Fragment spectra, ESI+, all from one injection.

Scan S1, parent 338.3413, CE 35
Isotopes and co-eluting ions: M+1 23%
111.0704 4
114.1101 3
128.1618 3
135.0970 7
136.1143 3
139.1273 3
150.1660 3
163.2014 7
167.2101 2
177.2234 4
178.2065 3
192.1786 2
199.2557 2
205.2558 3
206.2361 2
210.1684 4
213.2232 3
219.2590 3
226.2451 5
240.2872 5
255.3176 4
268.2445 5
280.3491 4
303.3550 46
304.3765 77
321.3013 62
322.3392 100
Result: Ion formula probably C22H44NO+. A better scan would help confirm this. Some main peaks are unassigned, so the spectrum may be mixed. Observed at 47.9 min.

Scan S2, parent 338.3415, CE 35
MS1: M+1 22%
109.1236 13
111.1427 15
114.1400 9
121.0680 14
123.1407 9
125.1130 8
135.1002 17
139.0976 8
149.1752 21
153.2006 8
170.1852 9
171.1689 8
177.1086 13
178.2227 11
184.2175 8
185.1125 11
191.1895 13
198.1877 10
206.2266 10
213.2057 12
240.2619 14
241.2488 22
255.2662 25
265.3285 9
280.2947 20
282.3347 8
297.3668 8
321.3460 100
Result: Ion formula probably C22H44NO+. A better scan would help confirm this. Some main peaks are unassigned, so the spectrum may be mixed. Observed at 47.8 min.

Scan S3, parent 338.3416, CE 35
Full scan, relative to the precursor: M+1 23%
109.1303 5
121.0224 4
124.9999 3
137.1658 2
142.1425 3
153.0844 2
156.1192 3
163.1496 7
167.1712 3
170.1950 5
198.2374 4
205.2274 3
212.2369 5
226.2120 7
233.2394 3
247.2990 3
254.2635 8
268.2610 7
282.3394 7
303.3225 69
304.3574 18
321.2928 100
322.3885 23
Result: Ion formula probably C22H44NO+. A better scan would help confirm this. Some main peaks are unassigned, so the spectrum may be mixed. Observed at 47.9 min.

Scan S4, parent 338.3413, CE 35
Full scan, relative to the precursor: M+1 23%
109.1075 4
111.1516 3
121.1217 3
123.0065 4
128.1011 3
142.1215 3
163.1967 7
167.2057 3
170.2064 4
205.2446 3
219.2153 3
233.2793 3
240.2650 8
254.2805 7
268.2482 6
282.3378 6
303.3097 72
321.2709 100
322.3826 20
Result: Ion formula probably C22H44NO+. A better scan would help confirm this. Some main peaks are unassigned, so the spectrum may be mixed. Observed at 47.9 min.

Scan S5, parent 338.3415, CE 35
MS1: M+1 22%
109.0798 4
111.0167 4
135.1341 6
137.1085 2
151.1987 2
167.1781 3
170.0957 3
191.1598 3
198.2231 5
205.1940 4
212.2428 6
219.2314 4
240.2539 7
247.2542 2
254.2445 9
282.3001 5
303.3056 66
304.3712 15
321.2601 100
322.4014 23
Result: Ion formula probably C22H44NO+. A better scan would help confirm this. Some main peaks are unassigned, so the spectrum may be mixed. Observed at 47.8 min.

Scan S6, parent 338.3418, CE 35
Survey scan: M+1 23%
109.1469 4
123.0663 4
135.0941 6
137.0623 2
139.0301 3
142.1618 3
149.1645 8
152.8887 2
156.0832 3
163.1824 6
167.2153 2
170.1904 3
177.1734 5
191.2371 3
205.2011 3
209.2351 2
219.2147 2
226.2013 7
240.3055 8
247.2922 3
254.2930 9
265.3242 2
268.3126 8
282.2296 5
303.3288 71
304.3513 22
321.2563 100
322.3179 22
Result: Ion formula probably C22H44NO+. A better scan would help confirm this. Some main peaks are unassigned, so the spectrum may be mixed. Observed at 47.8 min.

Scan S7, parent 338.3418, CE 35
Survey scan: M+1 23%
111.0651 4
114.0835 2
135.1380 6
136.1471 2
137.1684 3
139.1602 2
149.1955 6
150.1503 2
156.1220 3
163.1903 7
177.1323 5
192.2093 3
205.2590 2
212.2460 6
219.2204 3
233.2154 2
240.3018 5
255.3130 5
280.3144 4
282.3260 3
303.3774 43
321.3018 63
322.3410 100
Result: Ion formula probably C22H44NO+. A better scan would help confirm this. Some main peaks are unassigned, so the spectrum may be mixed. Observed at 47.8 min.

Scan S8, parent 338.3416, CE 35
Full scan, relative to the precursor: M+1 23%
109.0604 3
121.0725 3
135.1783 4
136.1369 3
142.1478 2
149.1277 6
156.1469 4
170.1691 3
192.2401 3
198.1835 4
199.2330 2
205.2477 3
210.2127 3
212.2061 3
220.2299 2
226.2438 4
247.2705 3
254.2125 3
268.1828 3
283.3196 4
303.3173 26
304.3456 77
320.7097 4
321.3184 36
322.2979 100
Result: Ion formula probably C22H44NO+. A better scan would help confirm this. Some main peaks are unassigned, so the spectrum may be mixed. Observed at 47.9 min.

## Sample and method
Listed for the study as a whole: Physcomitrium patens, blank sample
Acquired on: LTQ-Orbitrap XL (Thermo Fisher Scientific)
Sample metadata: organism: Physcomitrium patens; tissue: gametophore; treatment: 34S treatment; strain: Gransden
Dataset: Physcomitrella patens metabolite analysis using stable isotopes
